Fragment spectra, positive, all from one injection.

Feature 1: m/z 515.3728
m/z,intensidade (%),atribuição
107.0860,5,C8H11+
109.1007,12,C8H13+
121.1013,8,
133.1005,5,C10H13+
135.1169,8,
145.1013,5,C11H13+
147.1173,7,C11H15+
149.1323,7,
159.1171,8,C12H15+
161.1338,10,
173.1310,6,C13H17+
175.1463,9,C13H19+
177.1649,4,C13H21+
185.1335,5,C14H17+
187.1486,10,C14H19+
189.1617,12,
191.1803,11,
201.1634,8,C15H21+
203.1773,6,
213.1619,4,
215.1831,6,
217.1943,7,C16H25+
403.3359,11,C30H43+
419.3293,6,C30H43O+ loss of C2H8O4
421.3457,26,C30H45O+ loss of C2H6O4
437.3409,12,C30H45O2+ loss of C2H6O3
439.3571,8,C30H47O2+ loss of C2H4O3
455.3490,100,C30H47O3+ loss of C2H4O2
456.3547,23,
465.3690,35,
481.3684,43,
482.3654,4,
497.3607,11,C32H49O4+ loss of H2O
498.3672,6,
499.3720,11,
515.3732,62,precursor
C32H51O5+; most likely C32H50O5 as [M+H]+. No structure assigned. Elutes at 656 s.

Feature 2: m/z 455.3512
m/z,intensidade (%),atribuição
95.0847,2,C7H11+
109.1013,2,C8H13+
121.1004,2,
123.1180,2,
133.1029,2,
135.1182,2,
147.1171,2,C11H15+
149.1316,2,
161.1308,2,
163.1476,2,
165.1269,2,C11H17O+
173.1324,2,C13H17+
175.1480,2,C13H19+
177.1635,2,C13H21+
187.1459,2,C14H19+
189.1654,3,
191.1795,3,
199.1477,1,C15H19+
201.1622,3,C15H21+
205.1569,3,C14H21O+
213.1655,3,C16H21+
215.1767,1,C16H23+
217.1578,2,C15H21O+
217.1959,1,C16H25+
219.1725,3,C15H23O+
245.1879,2,C17H25O+
409.3451,4,C29H45O+ loss of CH2O2
419.3295,10,C30H43O+ loss of 2 H2O
420.3272,2,
421.3111,2,C29H41O2+ loss of CH6O
421.3455,3,
436.3267,3,
437.3390,32,C30H45O2+ loss of H2O
438.3385,6,
439.3184,6,C29H43O3+ loss of CH4
455.3512,100,precursor
C30H47O3+; most likely C30H46O3 as [M+H]+. No structure assigned. Elutes at 633 s.

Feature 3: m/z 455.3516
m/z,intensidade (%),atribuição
109.0997,5,C8H13+
121.1003,3,
123.1171,3,
133.1005,3,C10H13+
135.1156,2,
147.1170,2,C11H15+
149.1308,3,
151.1485,2,C11H19+
161.1321,3,
163.1461,2,
175.1485,3,C13H19+
187.1463,2,C14H19+
189.1637,4,
191.1431,2,C13H19O+
191.1827,5,
201.1619,3,C15H21+
203.1770,2,
205.1566,3,C14H21O+
205.1943,3,C15H25+
213.1597,2,
217.1573,2,C15H21O+
219.1355,2,C14H19O2+
231.1377,2,C15H19O2+
233.1519,2,C15H21O2+
249.1810,3,
259.1685,2,C17H23O2+
379.2928,2,
409.3494,2,C29H45O+ loss of CH2O2
419.3335,8,C30H43O+ loss of 2 H2O
420.3306,2,
421.3181,6,
421.3321,6,
437.3396,38,C30H45O2+ loss of H2O
438.3422,10,
439.3191,5,C29H43O3+ loss of CH4
455.3508,100,precursor
C30H47O3+; most likely C30H46O3 as [M+H]+. No structure assigned. Elutes at 649 s.

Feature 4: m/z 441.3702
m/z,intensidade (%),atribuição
95.0874,6,
109.1004,7,C8H13+
121.0996,6,
123.1171,9,
133.1012,4,C10H13+
147.1168,4,C11H15+
149.0232,9,
149.0949,4,C10H13O+
149.1316,9,
159.1165,4,C12H15+
161.1323,7,
163.1475,9,
175.1506,4,
187.1470,4,C14H19+
189.1636,6,
191.1799,11,
201.1627,4,C15H21+
203.1776,8,
205.1592,8,C14H21O+
205.1932,8,C15H25+
219.2098,8,C16H27+
229.1940,6,C17H25+
233.1885,4,C16H25O+
245.1897,4,C17H25O+
247.2012,6,
259.2028,4,C18H27O+
363.3007,6,C27H39+ loss of C3H10O2
381.3122,12,C27H41O+ loss of C3H8O
405.3139,5,
405.3294,4,
407.3266,4,C29H43O+ loss of CH6O
407.3590,5,
423.3564,32,C30H47O+ loss of H2O
424.3579,7,
425.3253,8,
441.3700,100,precursor
Composition C30H49O2+; not identified further. Elutes at 646 s.
Ranked candidates: Protopanaxatriol, CC(C)=CCCC(C)(O)C1CCC2(C)C1C(O)CC1C3(C)CCC(O)C(C)(C)C3C(O)CC12C as [M+H-2H2O]+ 30%; Soyaspongenol C, CC1(C)C=CC2(C)CCC3(C)C(=CCC4C5(C)CCC(O)C(C)(CO)C5CCC43C)C2C1 as [M+H]+ 5%; 3beta-3-Hydroxy-18-lupen-21-one, CC(C)C1=C2C3CCC4C5(C)CCC(O)C(C)(C)C5CCC4(C)C3(C)CCC2(C)CC1=O as [M+H]+ 3%; none of these 62%

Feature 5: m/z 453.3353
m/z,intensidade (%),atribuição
95.0840,2,C7H11+
109.1011,5,C8H13+
119.0830,3,
121.1003,2,
123.1157,3,
135.1153,3,
137.1319,3,C10H17+
147.1166,2,C11H15+
149.0993,2,
149.1324,2,
151.1457,3,
173.1317,2,C13H17+
181.1003,4,C14H13+
183.1172,2,C14H15+
189.1605,2,
195.1168,9,C15H15+
201.1625,4,C15H21+
203.1401,2,
205.1616,2,
209.1308,3,C16H17+
211.1484,2,C16H19+
219.1729,3,C15H23O+
233.1912,2,C16H25O+
271.2046,2,C19H27O+
347.2721,9,C26H35+
348.2727,2,
365.2805,5,C26H37O+ loss of C4H8O2
389.3313,2,
397.3114,2,C27H41O2+ loss of C3H4O
407.3291,2,C29H43O+ loss of CH2O2
417.3170,3,C30H41O+ loss of 2 H2O
419.3308,3,
435.3228,17,C30H43O2+ loss of H2O
436.3261,6,
437.3380,6,
453.3348,100,precursor
Ion formula probably C30H45O3+. Elutes at 643 s.

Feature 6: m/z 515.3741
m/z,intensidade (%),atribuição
109.1001,19,C8H13+
121.0998,8,
123.1184,7,
133.1031,9,
149.1329,7,
151.1135,7,
159.1160,9,C12H15+
161.1359,11,
173.1321,10,C13H17+
175.1483,12,C13H19+
177.1609,8,
187.1472,9,C14H19+
189.1636,13,
191.1785,8,
201.1613,10,C15H21+
203.1791,10,
205.1551,8,
215.1794,11,C16H23+
217.1950,10,C16H25+
225.1608,9,C17H21+
379.2967,7,C27H39O+
399.2869,8,C26H39O3+
421.3443,33,C30H45O+ loss of C2H6O4
422.3575,7,
437.3354,24,C30H45O2+ loss of C2H6O3
438.3409,12,
439.3522,9,C30H47O2+ loss of C2H4O3
455.3505,100,C30H47O3+ loss of C2H4O2
456.3555,19,
465.3683,28,
479.3565,14,C32H47O3+ loss of 2 H2O
481.3659,46,
497.3606,21,C32H49O4+ loss of H2O
498.3583,10,
499.3759,9,
515.3701,67,precursor
C32H51O5+; most likely C32H50O5 as [M+H]+. No structure assigned. Elutes at 652 s.

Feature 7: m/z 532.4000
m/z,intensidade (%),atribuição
95.0859,5,C7H11+
109.1004,14,C8H13+
121.1016,13,
137.1318,9,C10H17+
147.1157,5,C11H15+
159.1156,5,C12H15+
173.1313,9,C13H17+
175.1478,10,C13H19+
185.1352,6,
187.1458,6,C14H19+
189.1611,5,
199.1478,8,C15H19+
201.1621,8,C15H21+
203.1791,6,
217.1943,11,C16H25+
239.1776,7,C18H23+
255.2075,6,C19H27+
265.1933,9,C20H25+
285.2175,8,C20H29O+
361.2875,11,
379.2988,14,
403.3362,20,
419.3318,8,C30H43O+
421.3434,18,C30H45O+
437.3407,22,C30H45O2+ loss of C2H9NO3
439.3192,15,C29H43O3+ loss of C3H11NO2
455.3507,17,C30H47O3+ loss of C2H7NO2
463.3557,19,
464.3627,7,
479.3490,7,C32H47O3+ loss of 2 H2O + NH3
481.3659,100,
482.3711,21,
497.3619,40,C32H49O4+ loss of H2O + NH3
498.3632,5,
515.3714,19,C32H51O5+ loss of NH3
532.3959,12,precursor
C32H54NO5+; most likely C32H50O5 as [M+NH4]+. No structure assigned. Elutes at 671 s.

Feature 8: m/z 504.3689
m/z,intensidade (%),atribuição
95.0869,6,C7H11+
109.1010,4,C8H13+
121.0999,4,
125.0625,5,
137.1329,5,C10H17+
149.1317,6,
151.1506,4,
177.1653,4,C13H21+
187.1466,3,C14H19+
191.1776,7,
199.0922,4,
203.1800,4,
205.1947,9,C15H25+
231.2048,3,
255.1559,4,C14H23O4+
409.3132,6,C28H41O2+ loss of C2H9NO3
409.3430,8,C29H45O+ loss of CH5NO4
423.3185,5,
425.3320,5,
427.3206,16,C28H43O3+ loss of C2H7NO2
437.3354,5,
441.3312,6,C29H45O3+ loss of CH5NO2
451.3172,16,C30H43O3+ loss of 2 H2O + NH3
451.3600,8,
452.3643,3,
453.3302,4,
455.3480,4,
468.3572,4,
469.3296,49,C30H45O4+ loss of H2O + NH3
470.3321,12,
485.3573,4,
486.3232,7,
486.3584,9,C30H48NO4+ loss of H2O
487.3398,60,C30H47O5+ loss of NH3
488.3451,8,
504.3688,100,precursor
C30H50NO5+; most likely C30H46O5 as [M+NH4]+. No structure assigned. Elutes at 650 s.

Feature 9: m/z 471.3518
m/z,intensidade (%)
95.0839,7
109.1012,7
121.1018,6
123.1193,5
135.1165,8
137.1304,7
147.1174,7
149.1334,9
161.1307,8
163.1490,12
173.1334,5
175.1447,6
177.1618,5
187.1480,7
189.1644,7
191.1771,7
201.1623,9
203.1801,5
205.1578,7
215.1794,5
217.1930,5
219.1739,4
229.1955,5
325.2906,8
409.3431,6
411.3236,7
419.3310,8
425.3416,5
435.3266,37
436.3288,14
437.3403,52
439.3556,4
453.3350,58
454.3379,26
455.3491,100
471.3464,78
C30H47O4+; most likely C30H46O4 as [M+H]+. No structure assigned. Elutes at 633 s.

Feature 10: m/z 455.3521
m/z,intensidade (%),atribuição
95.0843,3,C7H11+
109.0999,3,C8H13+
121.1007,3,
123.1182,3,
135.1178,3,
137.1303,3,C10H17+
147.1140,3,
149.1330,4,
159.1157,3,C12H15+
161.1331,2,
163.1479,4,
173.1331,2,C13H17+
175.1470,3,C13H19+
189.1636,6,
191.1792,4,
201.1627,2,C15H21+
203.1760,2,
205.1566,3,C14H21O+
205.1949,10,C15H25+
207.1726,3,C14H23O+
217.1583,3,C15H21O+
217.1932,3,C16H25+
231.1711,2,C16H23O+
233.1519,3,C15H21O2+
297.2554,3,C22H33+
299.2380,2,C21H31O+
315.2660,3,C22H35O+
343.2646,5,C23H35O2+
409.3384,3,
419.3310,10,C30H43O+ loss of 2 H2O
420.3276,3,
421.3138,4,C29H41O2+ loss of CH6O
437.3402,46,C30H45O2+ loss of H2O
438.3423,11,
439.3209,7,C29H43O3+ loss of CH4
455.3500,100,precursor
C30H47O3+; most likely C30H46O3 as [M+H]+. No structure assigned. Elutes at 667 s.

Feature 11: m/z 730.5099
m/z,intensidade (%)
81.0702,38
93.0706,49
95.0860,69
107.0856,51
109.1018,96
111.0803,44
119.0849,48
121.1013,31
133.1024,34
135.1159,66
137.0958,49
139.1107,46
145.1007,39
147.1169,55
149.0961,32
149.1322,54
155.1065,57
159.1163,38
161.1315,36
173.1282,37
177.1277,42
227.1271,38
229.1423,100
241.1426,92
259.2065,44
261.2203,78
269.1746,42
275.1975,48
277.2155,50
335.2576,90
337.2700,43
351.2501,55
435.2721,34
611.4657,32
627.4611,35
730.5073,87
Low-mass fragments fit 109.1018 C8H13+, 95.0860 C7H11+, 93.0706 C7H9+. Formula candidates: C39H72NO11+ 0.12. Elutes at 658 s.

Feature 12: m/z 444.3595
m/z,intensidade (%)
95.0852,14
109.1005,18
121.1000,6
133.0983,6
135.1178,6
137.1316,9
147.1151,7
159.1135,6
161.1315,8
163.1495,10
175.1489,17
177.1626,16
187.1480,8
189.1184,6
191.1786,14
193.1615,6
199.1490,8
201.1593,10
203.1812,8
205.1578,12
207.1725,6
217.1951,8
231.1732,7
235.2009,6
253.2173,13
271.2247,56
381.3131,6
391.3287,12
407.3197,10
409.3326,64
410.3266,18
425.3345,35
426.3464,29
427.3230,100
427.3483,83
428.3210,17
Ion formula probably C29H47O3+. What was isolated is the M+1 isotope of that ion. Elutes at 626 s.

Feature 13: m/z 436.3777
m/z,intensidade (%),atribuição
95.0869,3,C7H11+
109.0997,3,C8H13+
121.1001,4,
123.1203,3,
125.0974,2,C8H13O+
137.1331,4,C10H17+
147.1187,3,
149.0985,3,
149.1298,3,
151.1503,3,
163.1482,14,
173.1299,3,
177.1635,18,C13H21+
178.1689,2,
179.1487,3,
187.1452,2,
189.1619,4,
191.1805,4,
201.1609,3,
205.1964,5,C15H25+
211.1536,3,
213.1617,3,C16H21+
219.1805,2,
219.2099,3,C16H27+
223.1680,2,C14H23O2+
229.1627,3,
237.1804,4,
251.1973,3,C16H27O2+
267.2087,3,
341.2747,2,
400.3275,5,
401.3415,37,C27H45O2+ loss of H2O + NH3
402.3423,6,
418.3329,4,
419.3335,23,
436.3775,100,precursor
Ion formula probably C27H50NO3+. Elutes at 655 s.

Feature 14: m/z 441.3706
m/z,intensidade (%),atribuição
95.0861,5,C7H11+
107.0840,4,C8H11+
109.1000,6,C8H13+
121.1008,19,
123.1161,8,
133.1021,4,C10H13+
135.1150,7,
137.1307,5,C10H17+
147.1163,4,C11H15+
149.1322,7,
159.1172,6,C12H15+
161.1317,5,
163.1476,5,
167.1077,3,C10H15O2+
175.1483,6,C13H19+
177.1633,6,C13H21+
189.1635,6,
191.1795,9,
203.1779,7,
205.1931,5,C15H25+
217.1592,5,C15H21O+
217.1954,5,C16H25+
231.2083,5,C17H27+
233.1893,4,C16H25O+
285.2545,8,C21H33+
301.2520,5,C21H33O+
303.2676,12,C21H35O+
395.3417,3,
405.3460,10,C30H45+ loss of 2 H2O
407.2995,3,
422.3496,6,
423.3205,13,
423.3597,54,C30H47O+ loss of H2O
424.3622,16,
425.3170,7,
441.3710,100,precursor
C30H49O2+; most likely C30H48O2 as [M+H]+. No structure assigned. Class: Prenol lipids. Elutes at 628 s.

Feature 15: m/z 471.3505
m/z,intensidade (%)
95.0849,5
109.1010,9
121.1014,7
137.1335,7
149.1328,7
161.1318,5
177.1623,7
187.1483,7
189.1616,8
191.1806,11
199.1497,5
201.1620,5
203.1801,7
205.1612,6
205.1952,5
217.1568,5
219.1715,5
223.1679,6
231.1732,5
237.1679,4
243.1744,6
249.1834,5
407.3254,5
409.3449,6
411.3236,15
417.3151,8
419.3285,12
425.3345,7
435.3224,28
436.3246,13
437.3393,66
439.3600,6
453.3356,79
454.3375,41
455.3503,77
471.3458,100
C30H47O4+; most likely C30H46O4 as [M+H]+. No structure assigned. Elutes at 651 s.

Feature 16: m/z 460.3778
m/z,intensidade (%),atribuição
85.0649,15,C5H9O+
95.0853,5,C7H11+
109.1006,8,C8H13+
111.0795,13,C7H11O+
121.1007,8,
123.1161,7,
135.1161,6,
137.1314,9,C10H17+
151.1462,7,C11H19+
161.1321,5,
163.1473,13,
167.1058,7,C10H15O2+
168.1080,6,
177.1633,9,C13H21+
187.1476,8,C14H19+
189.1636,10,
191.1777,8,
201.1627,6,C15H21+
203.1806,8,
205.1554,5,
205.1936,8,C15H25+
406.3533,21,
407.3473,14,C26H47O3+ loss of C3H3N
423.3238,8,
423.3549,10,
424.3312,13,
424.3643,20,
425.3409,67,C29H45O2+ loss of H2O + NH3
426.3418,14,
441.3679,17,
442.3372,27,
442.3783,15,
443.3476,100,C29H47O3+ loss of NH3
444.3185,16,
444.3546,14,
460.3824,43,precursor
C29H50NO3+; most likely C29H46O3 as [M+NH4]+. No structure assigned. A better scan would help confirm this. Elutes at 621 s.

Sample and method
Source given for the study: eudicotyledons
Mass spectrometer: Maxis II q-TOF
Study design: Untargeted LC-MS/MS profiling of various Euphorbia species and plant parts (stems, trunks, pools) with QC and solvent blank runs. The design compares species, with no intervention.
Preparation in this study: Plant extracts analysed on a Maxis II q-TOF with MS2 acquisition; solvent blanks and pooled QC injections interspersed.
Dataset: Various plant parts
Keywords: Euphorbia, LC-MS
Accession: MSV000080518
